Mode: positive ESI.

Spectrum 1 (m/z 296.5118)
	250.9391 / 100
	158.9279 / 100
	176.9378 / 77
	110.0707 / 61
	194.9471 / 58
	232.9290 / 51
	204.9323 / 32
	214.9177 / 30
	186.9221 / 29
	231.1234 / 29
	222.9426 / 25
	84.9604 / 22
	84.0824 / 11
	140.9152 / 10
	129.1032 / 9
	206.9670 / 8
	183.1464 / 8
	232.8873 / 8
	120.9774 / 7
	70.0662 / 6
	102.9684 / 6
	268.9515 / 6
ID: Likely inorganic or metal-containing ion. (p = 0.65). RT 13 s.

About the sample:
Source given for the study: food fermentation metagenome
MS platform: maXis
Study design: Untargeted metabolomics of a wide range of commercial cheeses from the Global FoodOmics project, extracted with ethanol. The design compares cheese types and styles, with blanks and standards as controls.
Preparation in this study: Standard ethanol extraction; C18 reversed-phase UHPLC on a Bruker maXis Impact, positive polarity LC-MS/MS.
Extract: ethanol
Method: C18 RP-UHPLC, positive, maXis Impact
Material: jack cheese
Food category: Cheese_cow_soft_not_bloomy
Title: GFOP - Food - Plate7 cheese
